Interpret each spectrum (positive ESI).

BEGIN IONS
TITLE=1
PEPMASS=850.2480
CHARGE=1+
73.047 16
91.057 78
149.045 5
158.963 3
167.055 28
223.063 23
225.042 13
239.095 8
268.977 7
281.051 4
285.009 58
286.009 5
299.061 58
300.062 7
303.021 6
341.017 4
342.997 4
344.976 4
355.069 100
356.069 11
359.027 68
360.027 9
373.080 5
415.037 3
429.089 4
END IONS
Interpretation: Likely siloxane background ion. Estimated probability 0.95. It comes off at 11.5 min.

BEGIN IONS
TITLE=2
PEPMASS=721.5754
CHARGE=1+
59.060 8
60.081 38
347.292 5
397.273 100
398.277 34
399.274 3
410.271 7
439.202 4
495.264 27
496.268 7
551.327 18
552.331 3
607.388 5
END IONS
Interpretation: Tentative composition C42H82NaO5S+. This ion alone may not settle the call. Much of the strong signal is not assigned to this ion. It comes off at 11.4 min.

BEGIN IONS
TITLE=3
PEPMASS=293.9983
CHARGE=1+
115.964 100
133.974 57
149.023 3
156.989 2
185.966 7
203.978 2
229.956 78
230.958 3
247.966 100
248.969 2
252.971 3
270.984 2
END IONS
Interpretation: Likely inorganic or metal-containing ion. Estimated probability 0.80. It comes off at 11.3 min.

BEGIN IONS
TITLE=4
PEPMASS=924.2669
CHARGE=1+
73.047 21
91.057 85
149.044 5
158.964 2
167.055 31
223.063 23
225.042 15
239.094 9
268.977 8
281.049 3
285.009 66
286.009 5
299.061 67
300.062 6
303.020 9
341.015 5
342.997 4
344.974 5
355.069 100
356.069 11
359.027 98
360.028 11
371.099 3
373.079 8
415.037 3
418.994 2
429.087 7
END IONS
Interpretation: Likely siloxane background ion. Estimated probability 0.95. It comes off at 11.8 min.

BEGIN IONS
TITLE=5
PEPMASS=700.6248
55.018 29 C3H3O+
57.070 36 C4H9+
60.081 4
61.011 3
69.070 7 C5H9+
71.085 41 C5H11+
72.089 3
73.028 19 C3H5O2+
77.005 6 C2H5OS+
83.085 7 C6H11+
85.101 28 C6H13+
86.104 3
89.005 25 C3H5OS+
97.101 9 C7H13+
99.117 3
105.000 100 C3H5O2S+
106.004 5
106.996 3
107.016 2
111.117 5 C8H15+
115.021 19 C5H7OS+
123.010 5 C3H7O3S+
143.016 69 C6H7O2S+
161.026 4 C6H9O3S+
END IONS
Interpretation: Tentative composition C42H86NO4S+. Estimated probability 0.52. It comes off at 11.6 min.
Possible structures for C42H82O4S [M+NH4]+ (probability): octadecyl 3-(3-octadecoxy-3-oxopropyl)sulfanylpropanoate, CCCCCCCCCCCCCCCCCCOC(=O)CCSCCC(=O)OCCCCCCCCCCCCCCCCCC: 0.22 | CC(C)CCCCCCCCCCCCCCCOC(=O)CCSCCC(=O)OCCCCCCCCCCCCCCCC(C)C: 0.07 | CCCCCCCCC(CCCCCCCC)COC(=O)CCSCCC(=O)OCC(CCCCCCCC)CCCCCCCC: 0.05 | CCCCCCCCCCC(CCCCCCCC)COC(=O)CCSCCC(=O)OCC(CCCCCC)CCCCCCCC: 0.03 | not listed: 0.63

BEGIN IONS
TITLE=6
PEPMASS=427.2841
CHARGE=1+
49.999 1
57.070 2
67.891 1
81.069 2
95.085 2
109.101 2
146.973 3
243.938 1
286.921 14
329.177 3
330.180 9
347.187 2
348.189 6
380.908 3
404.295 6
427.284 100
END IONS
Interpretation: Low-mass fragments fit 109.101 C8H13+, 95.085 C7H11+, 81.069 C6H9+, 57.070 C4H9+. It comes off at 11.4 min.

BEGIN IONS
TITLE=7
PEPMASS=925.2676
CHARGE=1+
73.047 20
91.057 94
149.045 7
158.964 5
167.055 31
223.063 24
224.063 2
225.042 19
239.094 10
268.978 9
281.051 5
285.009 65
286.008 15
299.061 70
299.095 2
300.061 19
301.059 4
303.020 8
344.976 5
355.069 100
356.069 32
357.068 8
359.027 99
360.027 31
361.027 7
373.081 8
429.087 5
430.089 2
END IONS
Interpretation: Likely siloxane background ion. Estimated probability 0.95. It comes off at 11.8 min.

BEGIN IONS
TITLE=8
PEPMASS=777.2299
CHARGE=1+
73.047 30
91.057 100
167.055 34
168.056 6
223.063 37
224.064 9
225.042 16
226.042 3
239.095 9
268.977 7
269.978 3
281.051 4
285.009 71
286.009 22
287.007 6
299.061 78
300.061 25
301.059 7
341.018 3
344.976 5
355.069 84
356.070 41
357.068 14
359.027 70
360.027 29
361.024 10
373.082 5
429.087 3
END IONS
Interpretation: Likely siloxane background ion. Estimated probability 0.95. It comes off at 11.3 min.

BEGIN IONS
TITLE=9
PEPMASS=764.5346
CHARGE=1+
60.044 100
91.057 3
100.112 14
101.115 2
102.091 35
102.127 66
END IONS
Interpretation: Low-mass fragments fit 102.127 C6H16N+, 102.091 C5H12NO+, 100.112 C6H14N+, 60.044 C2H6NO+. It comes off at 11.9 min.

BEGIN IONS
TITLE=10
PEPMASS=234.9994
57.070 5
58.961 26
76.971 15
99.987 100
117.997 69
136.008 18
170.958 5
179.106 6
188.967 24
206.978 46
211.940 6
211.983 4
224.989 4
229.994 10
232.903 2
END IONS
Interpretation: Likely inorganic or metal-containing ion. Estimated probability 0.80. It comes off at 11.7 min.

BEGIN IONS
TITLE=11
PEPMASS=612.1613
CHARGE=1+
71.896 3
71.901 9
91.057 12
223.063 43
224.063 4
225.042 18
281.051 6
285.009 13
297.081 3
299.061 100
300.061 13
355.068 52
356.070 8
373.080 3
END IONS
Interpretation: Likely siloxane background ion. Estimated probability 0.95. It comes off at 11.2 min.

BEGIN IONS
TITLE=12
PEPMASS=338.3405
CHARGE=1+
55.054 17 C4H7+
57.070 60 C4H9+
67.054 18 C5H7+
69.070 75 C5H9+
71.085 50 C5H11+
81.070 55 C6H9+
83.085 94 C6H11+
85.101 32 C6H13+
95.085 61 C7H11+
97.064 22 C6H9O+
97.101 100 C7H13+
100.075 31 C5H10NO+
107.085 21 C8H11+
109.101 45 C8H13+
111.080 25 C7H11O+
111.116 53 C8H15+
114.091 40 C6H12NO+
121.101 38 C9H13+
123.116 22 C9H15+
125.096 22 C8H13O+
125.132 17 C9H17+
128.107 26 C7H14NO+
135.116 46 C10H15+
149.132 33 C11H17+
163.147 21 C12H19+
303.304 27 C22H39+ (H2O + NH3 lost)
321.313 21 C22H41O+ (NH3 lost)
338.340 36 C22H44NO+ (precursor)
END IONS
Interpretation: Likely formula C22H43NO ([M+H]+, ion C22H44NO+). Likely class: Fatty Acyls. Estimated probability 0.94. It comes off at 11.3 min.

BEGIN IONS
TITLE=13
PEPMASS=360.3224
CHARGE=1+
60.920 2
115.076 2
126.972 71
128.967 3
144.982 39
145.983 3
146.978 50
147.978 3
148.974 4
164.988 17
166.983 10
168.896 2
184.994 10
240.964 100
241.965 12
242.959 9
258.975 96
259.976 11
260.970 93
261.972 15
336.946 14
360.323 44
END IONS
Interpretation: Ion formula C22H43NNaO+; adduct and structure open. This ion alone may not settle the call. Much of the strong signal is not assigned to this ion. It comes off at 11.3 min.

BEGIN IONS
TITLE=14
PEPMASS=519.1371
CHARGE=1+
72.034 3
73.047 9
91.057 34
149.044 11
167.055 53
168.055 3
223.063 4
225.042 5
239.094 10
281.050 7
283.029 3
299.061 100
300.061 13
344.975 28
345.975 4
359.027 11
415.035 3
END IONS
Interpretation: Likely siloxane background ion. Estimated probability 0.95. It comes off at 11.9 min.

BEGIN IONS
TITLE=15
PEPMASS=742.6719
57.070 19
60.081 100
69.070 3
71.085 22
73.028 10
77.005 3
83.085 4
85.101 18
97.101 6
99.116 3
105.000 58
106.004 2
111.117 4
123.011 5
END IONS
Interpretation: Low-mass fragments fit 97.101 C7H13+, 85.101 C6H13+, 73.028 C3H5O2+, 71.085 C5H11+, 60.081 C3H10N+, 57.070 C4H9+. It comes off at 11.9 min.

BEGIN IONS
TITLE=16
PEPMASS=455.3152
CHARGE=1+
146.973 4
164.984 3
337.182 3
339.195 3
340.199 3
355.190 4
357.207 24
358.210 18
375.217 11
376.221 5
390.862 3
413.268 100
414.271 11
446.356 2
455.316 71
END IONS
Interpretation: Neutral losses: C3H6 to 413.268. Ranked ion formulas (unconfirmed): C30H39N4+ (score 0.20, explains 39%). It comes off at 11.6 min.

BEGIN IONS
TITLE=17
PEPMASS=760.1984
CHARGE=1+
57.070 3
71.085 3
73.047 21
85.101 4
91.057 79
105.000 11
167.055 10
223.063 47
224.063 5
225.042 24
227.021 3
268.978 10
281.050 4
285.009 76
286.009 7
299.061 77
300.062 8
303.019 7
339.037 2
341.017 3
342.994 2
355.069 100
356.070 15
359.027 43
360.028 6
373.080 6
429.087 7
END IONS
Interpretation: Likely siloxane background ion. Estimated probability 0.95. It comes off at 11.8 min.

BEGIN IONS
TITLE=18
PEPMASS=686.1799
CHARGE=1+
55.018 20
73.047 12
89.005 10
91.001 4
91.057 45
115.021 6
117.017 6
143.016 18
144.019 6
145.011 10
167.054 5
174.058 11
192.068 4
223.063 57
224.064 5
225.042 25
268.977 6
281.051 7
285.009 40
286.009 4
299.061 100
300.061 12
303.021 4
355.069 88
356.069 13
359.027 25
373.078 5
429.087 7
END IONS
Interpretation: Likely siloxane background ion. Estimated probability 0.95. It comes off at 11.5 min.

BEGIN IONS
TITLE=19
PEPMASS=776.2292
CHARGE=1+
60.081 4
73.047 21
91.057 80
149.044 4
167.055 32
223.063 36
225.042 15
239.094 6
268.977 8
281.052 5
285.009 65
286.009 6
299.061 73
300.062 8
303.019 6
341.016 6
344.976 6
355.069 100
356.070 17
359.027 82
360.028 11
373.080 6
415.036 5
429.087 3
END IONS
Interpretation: Likely siloxane background ion. Estimated probability 0.95. It comes off at 11.3 min.

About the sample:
Acquired on: Q Exactive Plus
Study design: Staphylococcus aureus lipoprotein Lpl1 from strain SA113 was digested with trypsin and the resulting lipopeptides analysed by LC-MS/MS to determine their lipid moiety structures (diacyl and triacyl).
Sample metadata: run type: standard
Study: Staphylococcus aureus lipopeptides
Accession: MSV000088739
